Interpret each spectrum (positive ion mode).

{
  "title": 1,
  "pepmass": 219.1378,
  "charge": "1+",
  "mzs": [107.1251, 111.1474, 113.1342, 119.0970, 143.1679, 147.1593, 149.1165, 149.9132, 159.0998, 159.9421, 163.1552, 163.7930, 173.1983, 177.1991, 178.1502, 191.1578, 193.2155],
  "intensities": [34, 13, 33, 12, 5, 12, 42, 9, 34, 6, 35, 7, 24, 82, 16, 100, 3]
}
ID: The ion is C14H19O2+. A better scan would help confirm this. Much of the strong signal is not assigned to this ion. RT 7.7 min.

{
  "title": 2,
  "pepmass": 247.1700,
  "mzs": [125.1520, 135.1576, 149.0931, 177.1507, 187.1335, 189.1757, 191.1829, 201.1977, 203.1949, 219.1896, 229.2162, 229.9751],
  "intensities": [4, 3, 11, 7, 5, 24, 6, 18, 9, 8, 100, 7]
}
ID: The ion is C16H23O2+. A better scan would help confirm this. Much of the strong signal is not assigned to this ion. RT 8.3 min.

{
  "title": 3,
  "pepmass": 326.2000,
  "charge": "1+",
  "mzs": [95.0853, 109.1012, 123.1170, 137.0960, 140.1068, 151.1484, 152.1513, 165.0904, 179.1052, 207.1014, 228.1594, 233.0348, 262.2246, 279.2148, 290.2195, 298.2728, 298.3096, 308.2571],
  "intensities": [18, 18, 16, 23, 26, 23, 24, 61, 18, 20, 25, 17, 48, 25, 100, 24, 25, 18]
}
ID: By mass alone: 151.1484 C11H19+, 123.1170 C9H15+, 109.1012 C8H13+, 95.0853 C7H11+. RT 8.9 min.

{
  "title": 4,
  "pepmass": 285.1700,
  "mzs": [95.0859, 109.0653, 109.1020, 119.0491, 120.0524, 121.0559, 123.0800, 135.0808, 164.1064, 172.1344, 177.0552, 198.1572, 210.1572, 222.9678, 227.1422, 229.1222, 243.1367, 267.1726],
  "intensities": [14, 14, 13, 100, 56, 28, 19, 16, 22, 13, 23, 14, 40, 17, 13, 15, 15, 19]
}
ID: By mass alone: 109.1020 C8H13+, 109.0653 C7H9O+, 95.0859 C7H11+. RT 7.2 min.

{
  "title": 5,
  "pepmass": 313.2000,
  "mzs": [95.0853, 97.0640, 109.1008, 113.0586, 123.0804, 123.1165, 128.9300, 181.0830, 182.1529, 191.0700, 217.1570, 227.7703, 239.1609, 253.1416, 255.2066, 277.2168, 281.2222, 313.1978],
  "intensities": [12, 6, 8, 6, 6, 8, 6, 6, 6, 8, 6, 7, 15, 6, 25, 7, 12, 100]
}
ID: Tentative composition C17H29O5+. RT 7.2 min.

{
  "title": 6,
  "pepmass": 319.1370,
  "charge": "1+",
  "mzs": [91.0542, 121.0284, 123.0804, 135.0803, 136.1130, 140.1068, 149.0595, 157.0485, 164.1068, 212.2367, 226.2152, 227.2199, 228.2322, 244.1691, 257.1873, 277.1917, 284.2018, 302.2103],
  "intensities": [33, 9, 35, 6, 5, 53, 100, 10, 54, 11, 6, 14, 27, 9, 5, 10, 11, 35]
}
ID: Tentative composition C14H23O8+. A better scan would help confirm this. RT 7.1 min.

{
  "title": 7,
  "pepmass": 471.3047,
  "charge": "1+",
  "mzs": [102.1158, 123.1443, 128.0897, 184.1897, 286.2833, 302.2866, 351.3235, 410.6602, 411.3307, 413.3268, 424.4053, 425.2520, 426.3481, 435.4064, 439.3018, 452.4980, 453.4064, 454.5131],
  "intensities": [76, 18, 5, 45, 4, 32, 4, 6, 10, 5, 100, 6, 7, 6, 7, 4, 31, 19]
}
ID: Tentative composition C24H43N2O7+. A better scan would help confirm this. Much of the strong signal is not assigned to this ion. RT 8.4 min.

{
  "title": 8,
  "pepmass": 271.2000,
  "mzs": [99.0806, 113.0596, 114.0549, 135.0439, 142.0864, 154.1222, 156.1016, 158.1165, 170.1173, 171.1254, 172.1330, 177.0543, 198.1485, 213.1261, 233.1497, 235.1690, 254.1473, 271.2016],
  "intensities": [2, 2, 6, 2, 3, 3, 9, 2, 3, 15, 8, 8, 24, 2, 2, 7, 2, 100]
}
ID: By mass alone: 114.0549 C5H8NO2+. Tentative formulas, best first: C14H27N2O3+ 0.19. RT 7.2 min.

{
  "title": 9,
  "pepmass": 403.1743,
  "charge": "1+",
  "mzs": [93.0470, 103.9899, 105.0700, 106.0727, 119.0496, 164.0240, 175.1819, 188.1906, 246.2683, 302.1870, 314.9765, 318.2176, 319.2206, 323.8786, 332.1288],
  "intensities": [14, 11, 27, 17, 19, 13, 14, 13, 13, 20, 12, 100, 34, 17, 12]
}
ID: Tentative composition C22H27O7+. RT 8.1 min.

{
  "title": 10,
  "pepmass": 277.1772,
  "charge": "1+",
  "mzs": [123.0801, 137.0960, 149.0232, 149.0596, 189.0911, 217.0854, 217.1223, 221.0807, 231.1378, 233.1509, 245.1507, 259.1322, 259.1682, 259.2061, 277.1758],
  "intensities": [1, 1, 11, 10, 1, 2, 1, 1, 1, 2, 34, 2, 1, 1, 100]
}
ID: Likely formula C15H26O3 ([M+Na]+, ion C15H26NaO3+). Another ion of the same compound would help confirm this. RT 7.5 min.
Assigned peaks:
- m/z 233.1509 C13H22NaO2+ loss of C2H4O
- m/z 245.1507 C14H22NaO2+ loss of CH4O
- m/z 277.1758 C15H26NaO3+ precursor

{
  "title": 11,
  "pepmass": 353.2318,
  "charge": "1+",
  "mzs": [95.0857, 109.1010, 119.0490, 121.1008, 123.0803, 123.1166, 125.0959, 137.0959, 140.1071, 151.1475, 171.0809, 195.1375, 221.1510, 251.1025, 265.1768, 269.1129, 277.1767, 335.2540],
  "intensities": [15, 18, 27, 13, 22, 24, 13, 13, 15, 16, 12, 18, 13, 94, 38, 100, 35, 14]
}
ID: The ion is C20H33O5+. RT 7.6 min.

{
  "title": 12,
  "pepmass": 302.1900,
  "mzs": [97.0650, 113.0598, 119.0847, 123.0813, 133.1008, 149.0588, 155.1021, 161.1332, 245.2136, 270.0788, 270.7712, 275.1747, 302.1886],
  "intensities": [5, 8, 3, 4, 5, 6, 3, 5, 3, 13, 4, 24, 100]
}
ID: By mass alone: 161.1332 C12H17+, 133.1008 C10H13+, 123.0813 C8H11O+. RT 7.1 min.

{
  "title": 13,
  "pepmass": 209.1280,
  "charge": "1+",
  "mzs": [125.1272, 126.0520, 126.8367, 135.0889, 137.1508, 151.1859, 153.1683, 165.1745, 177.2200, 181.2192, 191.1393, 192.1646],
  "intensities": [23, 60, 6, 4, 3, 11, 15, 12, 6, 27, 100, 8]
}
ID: The ion is C11H17N2O2+. A better scan would help confirm this. Much of the strong signal is not assigned to this ion. RT 8.2 min.

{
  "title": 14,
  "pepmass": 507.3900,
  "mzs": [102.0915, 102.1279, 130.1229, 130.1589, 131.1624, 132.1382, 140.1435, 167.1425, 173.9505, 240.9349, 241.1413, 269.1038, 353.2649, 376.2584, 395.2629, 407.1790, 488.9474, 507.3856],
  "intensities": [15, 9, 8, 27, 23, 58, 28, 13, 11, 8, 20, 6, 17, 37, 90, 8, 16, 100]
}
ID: By mass alone: 140.1435 C9H18N+, 132.1382 C7H18NO+, 130.1589 C8H20N+, 102.1279 C6H16N+. RT 8.7 min.

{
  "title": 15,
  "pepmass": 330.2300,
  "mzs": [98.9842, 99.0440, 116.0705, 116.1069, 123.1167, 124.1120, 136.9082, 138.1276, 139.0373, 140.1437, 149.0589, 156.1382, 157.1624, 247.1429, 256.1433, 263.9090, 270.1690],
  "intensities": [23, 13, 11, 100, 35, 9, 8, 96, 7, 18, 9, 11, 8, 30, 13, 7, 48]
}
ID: By mass alone: 140.1437 C9H18N+, 138.1276 C9H16N+, 124.1120 C8H14N+, 123.1167 C9H15+, 116.0705 C5H10NO2+. RT 7.5 min.

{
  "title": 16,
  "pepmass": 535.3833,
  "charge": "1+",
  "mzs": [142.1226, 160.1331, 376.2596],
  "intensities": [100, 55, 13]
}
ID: Tentative formulas, best first: C29H51N4O5+ 0.10. RT 8.3 min.

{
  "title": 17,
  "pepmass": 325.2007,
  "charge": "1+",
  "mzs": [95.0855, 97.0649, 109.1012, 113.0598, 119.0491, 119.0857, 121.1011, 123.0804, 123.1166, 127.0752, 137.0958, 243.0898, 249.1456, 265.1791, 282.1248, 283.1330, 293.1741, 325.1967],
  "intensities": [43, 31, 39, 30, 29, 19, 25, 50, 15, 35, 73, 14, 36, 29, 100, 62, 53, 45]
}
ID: Mass differences fit CH4O to 293.1741, C2H4O2 to 265.1791. By mass alone: 123.1166 C9H15+, 121.1011 C9H13+, 119.0857 C9H11+, 109.1012 C8H13+, 95.0855 C7H11+. RT 7.6 min.

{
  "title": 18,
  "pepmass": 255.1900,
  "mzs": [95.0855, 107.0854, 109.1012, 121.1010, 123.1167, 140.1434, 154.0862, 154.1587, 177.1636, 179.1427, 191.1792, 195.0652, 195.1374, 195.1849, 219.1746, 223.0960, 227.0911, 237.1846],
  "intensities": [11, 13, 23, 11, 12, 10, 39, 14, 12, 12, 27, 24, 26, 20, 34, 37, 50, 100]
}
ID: By mass alone: 154.1587 C10H20N+, 140.1434 C9H18N+, 123.1167 C9H15+, 121.1010 C9H13+, 109.1012 C8H13+, 107.0854 C8H11+, 95.0855 C7H11+. RT 7.3 min.

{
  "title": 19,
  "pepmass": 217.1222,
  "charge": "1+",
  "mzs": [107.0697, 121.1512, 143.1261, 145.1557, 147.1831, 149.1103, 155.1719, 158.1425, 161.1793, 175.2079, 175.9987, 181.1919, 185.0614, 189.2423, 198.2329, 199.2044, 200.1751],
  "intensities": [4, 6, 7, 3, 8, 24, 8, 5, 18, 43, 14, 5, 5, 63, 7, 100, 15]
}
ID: The ion is C14H17O2+. A better scan would help confirm this. Much of the strong signal is not assigned to this ion. RT 7.6 min.

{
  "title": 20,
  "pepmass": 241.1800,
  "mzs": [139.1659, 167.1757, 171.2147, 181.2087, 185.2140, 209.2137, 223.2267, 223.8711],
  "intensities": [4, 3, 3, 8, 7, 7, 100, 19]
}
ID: The ion is C14H25O3+. A better scan would help confirm this. Much of the strong signal is not assigned to this ion. RT 7.5 min.

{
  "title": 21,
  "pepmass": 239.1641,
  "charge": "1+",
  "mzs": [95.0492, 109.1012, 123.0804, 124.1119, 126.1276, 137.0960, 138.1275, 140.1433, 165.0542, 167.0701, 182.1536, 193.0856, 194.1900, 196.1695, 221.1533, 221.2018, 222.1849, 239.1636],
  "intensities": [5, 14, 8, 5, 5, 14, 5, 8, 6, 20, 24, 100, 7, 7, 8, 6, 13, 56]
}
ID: Tentative composition C14H23O3+. RT 7.6 min.

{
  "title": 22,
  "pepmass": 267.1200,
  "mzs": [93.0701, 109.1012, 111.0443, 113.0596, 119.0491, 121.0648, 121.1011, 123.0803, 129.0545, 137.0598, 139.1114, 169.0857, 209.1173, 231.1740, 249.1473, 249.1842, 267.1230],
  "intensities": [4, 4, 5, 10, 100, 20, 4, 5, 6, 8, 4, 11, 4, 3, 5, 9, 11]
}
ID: Tentative composition C14H19O5+. A better scan would help confirm this. RT 7.1 min.
Assigned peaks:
- m/z 111.0443 C6H7O2+
- m/z 113.0596 C6H9O2+
- m/z 119.0491 C8H7O+
- m/z 121.0648 C8H9O+
- m/z 123.0803 C8H11O+
- m/z 129.0545 C6H9O3+
- m/z 137.0598 C8H9O2+
- m/z 169.0857 C9H13O3+ loss of C5H6O2
- m/z 209.1173 C12H17O3+ loss of C2H2O2
- m/z 267.1230 C14H19O5+ precursor

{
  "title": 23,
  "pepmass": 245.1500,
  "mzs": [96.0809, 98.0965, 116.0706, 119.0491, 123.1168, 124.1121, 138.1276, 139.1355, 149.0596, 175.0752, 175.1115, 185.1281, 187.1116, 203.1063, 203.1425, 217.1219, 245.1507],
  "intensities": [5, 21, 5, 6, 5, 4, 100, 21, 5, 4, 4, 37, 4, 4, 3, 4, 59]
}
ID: Likely formula C11H20N2O4 ([M+H]+, ion C11H21N2O4+). RT 7.1 min.
Assigned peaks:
- m/z 96.0809 C6H10N+
- m/z 98.0965 C6H12N+
- m/z 116.0706 C5H10NO2+
- m/z 119.0491 C8H7O+
- m/z 123.1168 C9H15+
- m/z 124.1121 C8H14N+
- m/z 138.1276 C9H16N+
- m/z 149.0596 C9H9O2+ loss of C2H12N2O2
- m/z 185.1281 C9H17N2O2+ loss of C2H4O2
- m/z 245.1507 C11H21N2O4+ precursor

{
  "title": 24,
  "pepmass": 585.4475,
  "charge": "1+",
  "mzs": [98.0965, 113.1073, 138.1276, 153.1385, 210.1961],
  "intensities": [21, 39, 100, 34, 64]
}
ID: By mass alone: 153.1385 C9H17N2+, 138.1276 C9H16N+, 113.1073 C6H13N2+, 98.0965 C6H12N+. RT 8.8 min.

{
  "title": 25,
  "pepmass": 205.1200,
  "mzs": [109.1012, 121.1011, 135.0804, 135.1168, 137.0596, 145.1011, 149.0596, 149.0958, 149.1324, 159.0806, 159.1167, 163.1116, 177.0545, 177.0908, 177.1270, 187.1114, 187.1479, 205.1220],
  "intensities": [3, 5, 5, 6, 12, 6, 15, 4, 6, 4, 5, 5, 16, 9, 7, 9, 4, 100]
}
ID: Likely formula C13H16O2 ([M+H]+, ion C13H17O2+). RT 7.5 min.
Assigned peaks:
- m/z 109.1012 C8H13+ loss of C5H4O2
- m/z 121.1011 C9H13+ loss of C4H4O2
- m/z 135.0804 C9H11O+ loss of C4H6O
- m/z 135.1168 C10H15+ loss of C3H2O2
- m/z 137.0596 C8H9O2+ loss of C5H8
- m/z 145.1011 C11H13+ loss of C2H4O2
- m/z 149.0596 C9H9O2+ loss of C4H8
- m/z 149.0958 C10H13O+ loss of C3H4O
- m/z 149.1324 C11H17+ loss of C2O2
- m/z 159.0806 C11H11O+ loss of C2H6O
- m/z 159.1167 C12H15+ loss of CH2O2
- m/z 163.1116 C11H15O+ loss of C2H2O
- m/z 177.0908 C11H13O2+ loss of C2H4
- m/z 177.1270 C12H17O+ loss of CO
- m/z 187.1114 C13H15O+ loss of H2O
- m/z 205.1220 C13H17O2+ precursor

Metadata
Species: Homo sapiens
MS platform: LTQ Orbitrap Velos
Treatment: mock infection
Material: primary human airway epithelial cells
Method: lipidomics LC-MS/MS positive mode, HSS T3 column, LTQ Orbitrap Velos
Time: 48 h
Dataset: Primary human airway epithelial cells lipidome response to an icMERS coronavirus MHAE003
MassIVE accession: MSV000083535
